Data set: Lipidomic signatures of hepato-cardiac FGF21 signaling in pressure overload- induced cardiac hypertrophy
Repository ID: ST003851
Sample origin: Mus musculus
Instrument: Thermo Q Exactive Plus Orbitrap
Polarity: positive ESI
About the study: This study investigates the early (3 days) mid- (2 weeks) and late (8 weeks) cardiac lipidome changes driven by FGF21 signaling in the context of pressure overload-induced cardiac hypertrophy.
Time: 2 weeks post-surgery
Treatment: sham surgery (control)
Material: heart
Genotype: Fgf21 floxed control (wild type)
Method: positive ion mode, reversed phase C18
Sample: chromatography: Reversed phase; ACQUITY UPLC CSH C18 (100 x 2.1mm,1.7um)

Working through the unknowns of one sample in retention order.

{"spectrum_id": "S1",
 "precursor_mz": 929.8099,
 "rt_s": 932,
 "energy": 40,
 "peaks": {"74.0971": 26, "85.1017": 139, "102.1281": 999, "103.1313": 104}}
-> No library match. Formula: undetermined. Low-mass fragments fit 102.1281 C6H16N+, 85.1017 C6H13+. The spectrum may be mixed.

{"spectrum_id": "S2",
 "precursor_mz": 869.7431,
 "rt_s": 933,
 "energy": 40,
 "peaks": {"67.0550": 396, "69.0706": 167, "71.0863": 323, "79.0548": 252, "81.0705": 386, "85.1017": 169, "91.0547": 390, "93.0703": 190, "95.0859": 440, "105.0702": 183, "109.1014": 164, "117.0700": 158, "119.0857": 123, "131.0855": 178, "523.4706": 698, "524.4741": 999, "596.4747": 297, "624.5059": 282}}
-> Composition C55H98NO6+; not identified further. Likely class: Glycerolipids. The selected precursor is its M+1 isotope peak. (p = 0.98)

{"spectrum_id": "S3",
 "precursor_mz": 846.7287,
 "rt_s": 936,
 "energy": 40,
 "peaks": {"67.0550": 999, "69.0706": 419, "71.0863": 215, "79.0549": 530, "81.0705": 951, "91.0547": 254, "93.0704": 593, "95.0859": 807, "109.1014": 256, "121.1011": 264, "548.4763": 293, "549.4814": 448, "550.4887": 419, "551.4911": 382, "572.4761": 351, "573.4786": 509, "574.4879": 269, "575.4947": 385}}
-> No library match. Formula: undetermined. Low-mass fragments fit 121.1011 C9H13+, 109.1014 C8H13+, 95.0859 C7H11+, 93.0704 C7H9+, 91.0547 C7H7+, 81.0705 C6H9+, 79.0549 C6H7+, 71.0863 C5H11+, 69.0706 C5H9+, 67.0550 C5H7+. The spectrum may be mixed.

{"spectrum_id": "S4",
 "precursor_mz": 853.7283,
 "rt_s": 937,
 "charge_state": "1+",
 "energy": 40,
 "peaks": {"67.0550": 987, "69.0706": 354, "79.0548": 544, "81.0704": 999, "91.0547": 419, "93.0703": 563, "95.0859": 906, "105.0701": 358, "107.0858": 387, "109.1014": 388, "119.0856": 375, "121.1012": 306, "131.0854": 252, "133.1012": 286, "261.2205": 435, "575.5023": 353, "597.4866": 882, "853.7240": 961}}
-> Ion C53H98NaO6+, likely [M+Na]+ of C53H98O6; structure open. Likely class: Glycerolipids. (p = 0.72).
Peaks:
853.7240 C53H98NaO6+ (precursor)
597.4866 C37H66NaO4+
261.2205 C16H30NaO+
133.1012 C10H13+
131.0854 C10H11+
121.1012 C9H13+
119.0856 C9H11+
109.1014 C8H13+
107.0858 C8H11+
105.0701 C8H9+
95.0859 C7H11+
93.0703 C7H9+
91.0547 C7H7+
81.0704 C6H9+
79.0548 C6H7+
69.0706 C5H9+
67.0550 C5H7+

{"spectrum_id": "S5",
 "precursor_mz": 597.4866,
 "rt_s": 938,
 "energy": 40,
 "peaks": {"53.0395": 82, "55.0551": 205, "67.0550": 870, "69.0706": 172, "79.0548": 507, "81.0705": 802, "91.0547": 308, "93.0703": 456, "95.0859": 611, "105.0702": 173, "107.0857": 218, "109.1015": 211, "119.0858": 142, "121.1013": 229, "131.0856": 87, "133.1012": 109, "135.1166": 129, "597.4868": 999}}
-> Tentative composition C39H65O4+.
Peaks:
597.4868 C39H65O4+ (precursor)
135.1166 C10H15+
133.1012 C10H13+
131.0856 C10H11+
121.1013 C9H13+
119.0858 C9H11+
109.1015 C8H13+
107.0857 C8H11+
105.0702 C8H9+
95.0859 C7H11+
93.0703 C7H9+
91.0547 C7H7+
81.0705 C6H9+
79.0548 C6H7+
69.0706 C5H9+
67.0550 C5H7+
55.0551 C4H7+
53.0395 C4H5+

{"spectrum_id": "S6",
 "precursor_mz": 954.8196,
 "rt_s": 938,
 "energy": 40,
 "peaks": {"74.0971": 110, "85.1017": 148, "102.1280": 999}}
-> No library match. Formula: undetermined. Low-mass fragments fit 102.1280 C6H16N+, 85.1017 C6H13+, 74.0971 C4H12N+. The spectrum may be mixed.

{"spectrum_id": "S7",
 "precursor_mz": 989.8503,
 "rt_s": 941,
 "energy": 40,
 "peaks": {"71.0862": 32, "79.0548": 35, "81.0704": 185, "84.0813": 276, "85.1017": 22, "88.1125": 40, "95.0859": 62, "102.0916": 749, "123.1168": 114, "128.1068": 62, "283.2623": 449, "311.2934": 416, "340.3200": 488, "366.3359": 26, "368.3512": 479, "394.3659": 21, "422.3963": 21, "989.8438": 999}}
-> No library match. Formula: undetermined. Low-mass fragments fit 123.1168 C9H15+, 95.0859 C7H11+, 88.1125 C5H14N+, 84.0813 C5H10N+, 81.0704 C6H9+.

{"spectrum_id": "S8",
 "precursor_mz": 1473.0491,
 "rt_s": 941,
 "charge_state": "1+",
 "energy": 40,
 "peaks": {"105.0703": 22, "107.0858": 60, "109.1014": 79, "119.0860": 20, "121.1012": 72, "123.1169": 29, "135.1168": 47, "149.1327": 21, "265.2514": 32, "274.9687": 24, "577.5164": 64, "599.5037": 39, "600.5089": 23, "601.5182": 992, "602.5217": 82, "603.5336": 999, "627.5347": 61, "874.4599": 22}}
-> Composition C81H152NO17P2+; not identified further. Some main peaks are unassigned, so the spectrum may be mixed.

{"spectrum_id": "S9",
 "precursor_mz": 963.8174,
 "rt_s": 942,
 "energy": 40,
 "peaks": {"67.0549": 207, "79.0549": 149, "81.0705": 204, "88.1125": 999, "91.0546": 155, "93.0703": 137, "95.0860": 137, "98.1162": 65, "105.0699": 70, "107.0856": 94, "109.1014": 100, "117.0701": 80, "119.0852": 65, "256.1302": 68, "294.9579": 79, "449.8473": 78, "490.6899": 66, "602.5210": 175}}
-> Tentative composition C61H107N2O6+. This ion alone may not settle the call. (p = 0.88).
Peaks:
119.0852 C9H11+
117.0701 C9H9+
109.1014 C8H13+
107.0856 C8H11+
105.0699 C8H9+
95.0860 C7H11+
93.0703 C7H9+
91.0546 C7H7+
88.1125 C5H14N+
81.0705 C6H9+
79.0549 C6H7+
67.0549 C5H7+

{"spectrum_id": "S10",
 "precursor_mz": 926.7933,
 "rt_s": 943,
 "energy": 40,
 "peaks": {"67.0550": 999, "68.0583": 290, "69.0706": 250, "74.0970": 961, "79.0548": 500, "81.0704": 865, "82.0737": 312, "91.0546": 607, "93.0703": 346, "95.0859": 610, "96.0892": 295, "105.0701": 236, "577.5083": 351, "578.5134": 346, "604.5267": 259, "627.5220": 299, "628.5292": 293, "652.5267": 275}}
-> Tentative composition C59H106NO6+. The selected precursor is its M+2 isotope peak. (p = 0.57) The spectrum may be mixed.

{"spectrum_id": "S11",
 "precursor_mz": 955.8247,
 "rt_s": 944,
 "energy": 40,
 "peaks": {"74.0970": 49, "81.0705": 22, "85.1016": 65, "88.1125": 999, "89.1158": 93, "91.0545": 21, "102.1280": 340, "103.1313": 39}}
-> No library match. Formula: undetermined. Low-mass fragments fit 102.1280 C6H16N+, 88.1125 C5H14N+, 85.1016 C6H13+. The spectrum may be mixed.

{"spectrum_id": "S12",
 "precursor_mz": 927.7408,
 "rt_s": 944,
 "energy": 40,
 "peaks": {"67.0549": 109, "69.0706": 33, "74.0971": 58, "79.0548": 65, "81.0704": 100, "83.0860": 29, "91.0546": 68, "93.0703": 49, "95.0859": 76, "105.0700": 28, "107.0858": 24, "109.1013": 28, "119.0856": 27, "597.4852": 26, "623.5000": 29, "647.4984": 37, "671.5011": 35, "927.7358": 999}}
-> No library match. Formula: undetermined. Low-mass fragments fit 119.0856 C9H11+, 109.1013 C8H13+, 107.0858 C8H11+, 105.0700 C8H9+, 95.0859 C7H11+, 93.0703 C7H9+, 91.0546 C7H7+, 83.0860 C6H11+, 81.0704 C6H9+, 79.0548 C6H7+, 74.0971 C4H12N+, 69.0706 C5H9+, 67.0549 C5H7+. The spectrum may be mixed.

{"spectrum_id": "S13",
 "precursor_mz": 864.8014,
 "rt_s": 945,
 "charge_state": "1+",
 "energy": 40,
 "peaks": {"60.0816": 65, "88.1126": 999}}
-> Tentative composition C54H106NO6+. (p = 0.79)

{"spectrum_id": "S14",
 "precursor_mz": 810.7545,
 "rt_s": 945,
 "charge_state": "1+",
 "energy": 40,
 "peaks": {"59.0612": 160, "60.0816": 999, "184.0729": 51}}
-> Tentative composition C50H100NO6+. (p = 0.87).
Peaks:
60.0816 C3H10N+

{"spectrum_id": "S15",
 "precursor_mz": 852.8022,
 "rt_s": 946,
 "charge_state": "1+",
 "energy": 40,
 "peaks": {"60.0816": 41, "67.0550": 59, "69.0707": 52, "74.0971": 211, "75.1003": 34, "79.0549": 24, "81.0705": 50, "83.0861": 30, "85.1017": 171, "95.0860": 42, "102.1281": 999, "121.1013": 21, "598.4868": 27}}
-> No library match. Formula: undetermined. Low-mass fragments fit 102.1281 C6H16N+, 85.1017 C6H13+, 74.0971 C4H12N+, 69.0707 C5H9+, 67.0550 C5H7+.
